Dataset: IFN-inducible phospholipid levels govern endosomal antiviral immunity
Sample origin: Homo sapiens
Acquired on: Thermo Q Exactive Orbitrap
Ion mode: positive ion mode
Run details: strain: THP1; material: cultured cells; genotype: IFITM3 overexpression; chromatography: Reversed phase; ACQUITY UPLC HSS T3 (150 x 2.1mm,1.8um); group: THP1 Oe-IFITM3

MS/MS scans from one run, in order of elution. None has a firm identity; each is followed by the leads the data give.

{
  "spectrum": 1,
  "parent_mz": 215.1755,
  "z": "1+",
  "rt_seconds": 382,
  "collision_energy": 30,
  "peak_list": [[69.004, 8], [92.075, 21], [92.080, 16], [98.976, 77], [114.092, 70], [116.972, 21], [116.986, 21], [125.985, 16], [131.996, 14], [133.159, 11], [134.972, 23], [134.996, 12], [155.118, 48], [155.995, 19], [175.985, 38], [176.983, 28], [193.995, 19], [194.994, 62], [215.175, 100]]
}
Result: Fragments with one fitting formula: 155.118 C8H15N2O+, 114.092 C6H12NO+.

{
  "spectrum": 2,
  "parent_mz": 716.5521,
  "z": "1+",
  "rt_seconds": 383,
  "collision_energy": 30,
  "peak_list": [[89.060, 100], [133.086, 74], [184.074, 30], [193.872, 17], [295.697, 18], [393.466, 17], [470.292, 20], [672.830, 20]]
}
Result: [M+NH4]+ of C36H74O12; a weak lead is CCCCCCCCCCCCCCOCCOCCOCCOCCOCCOCCOCCOCCOCCOCCOCCO or something close to it. (p = 0.59).
Ranked candidates for C36H74O12 [M+NH4]+: CCCCCCCCCCCCCCOCCOCCOCCOCCOCCOCCOCCOCCOCCOCCOCCO: 59% | not listed: 41%
Annotated peaks: 89.060 C4H9O2+ | 133.086 C6H13O3+ | 184.074 C9H12O4+•

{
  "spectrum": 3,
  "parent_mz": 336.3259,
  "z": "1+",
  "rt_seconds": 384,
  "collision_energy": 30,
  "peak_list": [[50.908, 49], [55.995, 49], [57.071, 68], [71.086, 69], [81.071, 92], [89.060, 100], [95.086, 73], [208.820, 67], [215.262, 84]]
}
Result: Ion formula probably C22H42NO+. This spectrum alone may not be enough to confirm it.

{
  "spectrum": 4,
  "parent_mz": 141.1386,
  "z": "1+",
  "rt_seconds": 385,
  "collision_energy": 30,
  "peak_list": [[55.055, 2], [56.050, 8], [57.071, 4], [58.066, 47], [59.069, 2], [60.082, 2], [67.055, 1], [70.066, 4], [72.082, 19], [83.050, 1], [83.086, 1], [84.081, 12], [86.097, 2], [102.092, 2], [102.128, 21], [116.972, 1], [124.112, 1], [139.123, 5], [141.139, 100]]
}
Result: C8H17N2+; most likely C8H16N2 as [M+H]+. No structure assigned. (p = 0.72).
Annotated peaks: 55.055 C4H7+ loss of C4H10N2 | 56.050 C3H6N+ loss of C5H11N | 57.071 C4H9+ loss of C4H8N2 | 58.066 C3H8N+ loss of C5H9N | 60.082 C3H10N+ loss of C5H7N | 70.066 C4H8N+ loss of C4H9N | 72.082 C4H10N+ loss of C4H7N | 84.081 C5H10N+ loss of C3H7N | 86.097 C5H12N+ loss of C3H5N | 102.128 C6H16N+ loss of C2HN | 141.139 C8H17N2+ precursor

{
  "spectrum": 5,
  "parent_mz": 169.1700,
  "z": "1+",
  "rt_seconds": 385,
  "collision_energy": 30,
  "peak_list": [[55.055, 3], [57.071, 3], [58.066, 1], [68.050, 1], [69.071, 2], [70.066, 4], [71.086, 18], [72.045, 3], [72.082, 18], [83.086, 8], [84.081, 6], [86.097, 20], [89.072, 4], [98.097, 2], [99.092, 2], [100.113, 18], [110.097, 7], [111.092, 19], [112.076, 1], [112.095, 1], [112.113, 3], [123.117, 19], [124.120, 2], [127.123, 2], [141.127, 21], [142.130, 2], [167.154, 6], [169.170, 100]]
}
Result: Ion formula probably C10H21N2+. (p = 0.56).
Annotated peaks: 55.055 C4H7+ | 57.071 C4H9+ | 58.066 C3H8N+ | 68.050 C4H6N+ | 69.071 C5H9+ | 70.066 C4H8N+ loss of C6H13N | 71.086 C5H11+ loss of C5H10N2 | 72.082 C4H10N+ loss of C6H11N | 83.086 C6H11+ loss of C4H10N2 | 84.081 C5H10N+ loss of C5H11N | 86.097 C5H12N+ loss of C5H9N | 98.097 C6H12N+ loss of C4H9N | 99.092 C5H11N2+ loss of C5H10 | 100.113 C6H14N+ loss of C4H7N | 110.097 C7H12N+ loss of C3H9N | 111.092 C6H11N2+ loss of C4H10 | 112.113 C7H14N+ loss of C3H7N | 123.117 C9H15+ loss of CH6N2 | 127.123 C7H15N2+ loss of C3H6 | 169.170 C10H21N2+ precursor

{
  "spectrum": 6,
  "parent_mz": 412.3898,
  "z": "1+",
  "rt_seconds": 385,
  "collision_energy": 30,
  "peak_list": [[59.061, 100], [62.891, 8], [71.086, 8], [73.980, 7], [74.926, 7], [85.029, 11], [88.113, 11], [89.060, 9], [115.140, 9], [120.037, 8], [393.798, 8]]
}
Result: Fragments with one fitting formula: 89.060 C4H9O2+, 88.113 C5H14N+, 85.029 C4H5O2+.

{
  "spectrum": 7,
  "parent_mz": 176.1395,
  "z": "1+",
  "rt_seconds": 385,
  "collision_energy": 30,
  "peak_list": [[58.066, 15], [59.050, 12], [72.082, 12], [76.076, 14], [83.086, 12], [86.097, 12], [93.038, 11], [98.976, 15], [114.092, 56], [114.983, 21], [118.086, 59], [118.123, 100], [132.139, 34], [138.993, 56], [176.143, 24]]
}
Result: Fragments with one fitting formula: 132.139 C7H18NO+, 118.123 C6H16NO+, 118.086 C5H12NO2+, 114.092 C6H12NO+, 86.097 C5H12N+, 83.086 C6H11+, 76.076 C3H10NO+, 72.082 C4H10N+.

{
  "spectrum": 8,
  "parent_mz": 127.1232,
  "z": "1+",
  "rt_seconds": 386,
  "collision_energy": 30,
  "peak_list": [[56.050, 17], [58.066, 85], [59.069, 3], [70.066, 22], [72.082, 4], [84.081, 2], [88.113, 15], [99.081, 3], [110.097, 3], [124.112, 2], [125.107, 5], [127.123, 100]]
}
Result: C7H15N2+; most likely C7H14N2 as [M+H]+. No structure assigned. (p = 0.71).
Annotated peaks: 56.050 C3H6N+ loss of C4H9N | 58.066 C3H8N+ loss of C4H7N | 70.066 C4H8N+ loss of C3H7N | 72.082 C4H10N+ loss of C3H5N | 88.113 C5H14N+ loss of C2HN | 127.123 C7H15N2+ precursor

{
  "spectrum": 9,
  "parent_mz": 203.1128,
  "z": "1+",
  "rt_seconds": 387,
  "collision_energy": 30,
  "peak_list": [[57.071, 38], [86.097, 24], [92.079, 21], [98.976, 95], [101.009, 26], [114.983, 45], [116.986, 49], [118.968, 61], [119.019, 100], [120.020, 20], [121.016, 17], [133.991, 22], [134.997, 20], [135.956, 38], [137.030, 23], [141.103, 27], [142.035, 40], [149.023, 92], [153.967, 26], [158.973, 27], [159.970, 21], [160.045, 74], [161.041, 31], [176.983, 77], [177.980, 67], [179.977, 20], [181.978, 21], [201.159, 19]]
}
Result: Not annotated.

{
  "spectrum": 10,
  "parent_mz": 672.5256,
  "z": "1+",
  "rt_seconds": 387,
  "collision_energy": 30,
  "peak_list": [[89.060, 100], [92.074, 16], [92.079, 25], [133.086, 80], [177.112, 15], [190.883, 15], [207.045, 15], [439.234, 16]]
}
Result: [M+NH4]+ of C34H70O11; a weak lead is CCCCCCCCCCCCCCOCCOCCOCCOCCOCCOCCOCCOCCOCCOCCO or something close to it. (p = 0.65).
Ranked candidates for C34H70O11 [M+NH4]+: CCCCCCCCCCCCCCOCCOCCOCCOCCOCCOCCOCCOCCOCCOCCO: 65% | not listed: 35%
Annotated peaks: 89.060 C4H9O2+ | 133.086 C6H13O3+ | 177.112 C8H17O4+

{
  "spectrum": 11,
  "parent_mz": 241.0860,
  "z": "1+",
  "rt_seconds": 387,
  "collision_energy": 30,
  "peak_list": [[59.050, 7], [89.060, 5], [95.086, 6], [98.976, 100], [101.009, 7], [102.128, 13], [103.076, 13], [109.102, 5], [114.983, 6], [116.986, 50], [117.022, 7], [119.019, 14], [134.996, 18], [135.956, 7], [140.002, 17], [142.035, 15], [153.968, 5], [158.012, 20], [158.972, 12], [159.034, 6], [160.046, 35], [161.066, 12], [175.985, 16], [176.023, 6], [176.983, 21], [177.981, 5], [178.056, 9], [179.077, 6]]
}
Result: Fragments with one fitting formula: 103.076 C5H11O2+, 102.128 C6H16N+, 89.060 C4H9O2+. The spectrum may be mixed.

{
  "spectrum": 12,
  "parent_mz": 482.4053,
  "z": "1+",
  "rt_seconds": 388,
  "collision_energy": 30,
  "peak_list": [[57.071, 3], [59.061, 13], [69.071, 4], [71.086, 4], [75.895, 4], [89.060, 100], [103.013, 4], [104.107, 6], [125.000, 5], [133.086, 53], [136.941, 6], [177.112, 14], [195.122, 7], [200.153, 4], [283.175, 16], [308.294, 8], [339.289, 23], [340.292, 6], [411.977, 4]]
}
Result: C25H56NO7+; most likely C25H52O7 as [M+NH4]+. No structure assigned. (p = 0.73).
Ranked candidates for C25H52O7 [M+NH4]+: CCCCCCCCCCCCCOCCOCCOCCOCCOCCOCCO: 12% | CCCCCCCCCCCC(C)OCCOCCOCCOCCOCCOCCO (in silico): 6% | CCCCCCCC(CCCCC)OCCOCCOCCOCCOCCOCCO: 4% | not listed: 78%
Annotated peaks: 69.071 C5H9+ | 71.086 C5H11+

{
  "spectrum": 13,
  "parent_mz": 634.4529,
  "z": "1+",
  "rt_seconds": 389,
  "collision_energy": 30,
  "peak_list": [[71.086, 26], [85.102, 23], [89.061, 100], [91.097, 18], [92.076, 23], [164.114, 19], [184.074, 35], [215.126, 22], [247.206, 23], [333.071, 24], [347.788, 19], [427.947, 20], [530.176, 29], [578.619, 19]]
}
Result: Fragments with one fitting formula: 89.061 C4H9O2+, 85.102 C6H13+. Often a marker: 89.061 (polyethylene glycol unit); isomers are possible.

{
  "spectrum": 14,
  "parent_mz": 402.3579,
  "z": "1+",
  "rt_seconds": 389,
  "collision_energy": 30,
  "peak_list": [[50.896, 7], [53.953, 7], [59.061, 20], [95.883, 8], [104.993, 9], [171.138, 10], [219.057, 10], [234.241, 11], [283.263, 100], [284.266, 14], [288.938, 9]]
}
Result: Ion formula probably C23H48NO4+. This scan alone may not settle the call.

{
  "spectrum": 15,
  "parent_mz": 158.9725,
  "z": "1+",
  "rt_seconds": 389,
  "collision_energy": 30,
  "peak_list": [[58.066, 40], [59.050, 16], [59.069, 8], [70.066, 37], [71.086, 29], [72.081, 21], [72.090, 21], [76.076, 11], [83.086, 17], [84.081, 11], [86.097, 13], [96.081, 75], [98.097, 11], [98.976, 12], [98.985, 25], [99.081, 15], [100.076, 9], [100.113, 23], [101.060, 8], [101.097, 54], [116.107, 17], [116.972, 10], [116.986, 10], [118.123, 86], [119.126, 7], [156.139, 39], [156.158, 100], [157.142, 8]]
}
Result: Unknown. The spectrum may be mixed.

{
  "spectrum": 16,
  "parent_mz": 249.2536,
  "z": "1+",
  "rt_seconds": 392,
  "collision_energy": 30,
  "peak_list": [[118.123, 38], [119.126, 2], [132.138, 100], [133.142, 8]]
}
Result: Fragments with one fitting formula: 132.138 C7H18NO+, 118.123 C6H16NO+.

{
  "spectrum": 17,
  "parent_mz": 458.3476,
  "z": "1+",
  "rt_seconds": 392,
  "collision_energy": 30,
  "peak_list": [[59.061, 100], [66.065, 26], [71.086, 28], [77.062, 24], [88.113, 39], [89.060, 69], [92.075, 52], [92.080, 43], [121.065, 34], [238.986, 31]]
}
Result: Ion formula probably C25H48NO6+. This spectrum alone may not be enough to confirm it. Much of the strong signal is not assigned to this ion.

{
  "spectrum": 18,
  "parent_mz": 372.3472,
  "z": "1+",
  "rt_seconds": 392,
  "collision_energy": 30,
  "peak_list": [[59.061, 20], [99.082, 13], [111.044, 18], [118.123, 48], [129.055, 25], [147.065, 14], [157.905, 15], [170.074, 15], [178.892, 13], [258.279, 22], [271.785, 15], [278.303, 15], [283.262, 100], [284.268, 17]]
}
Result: Ion formula probably C22H46NO3+. This scan alone may not settle the call.

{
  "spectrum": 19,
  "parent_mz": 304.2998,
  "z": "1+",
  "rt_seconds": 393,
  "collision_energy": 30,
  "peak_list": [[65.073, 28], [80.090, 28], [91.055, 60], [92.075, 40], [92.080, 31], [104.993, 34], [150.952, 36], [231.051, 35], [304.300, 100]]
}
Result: Composition C21H38N+; not identified further. This scan alone may not settle the call. Much of the strong signal is not assigned to this ion.
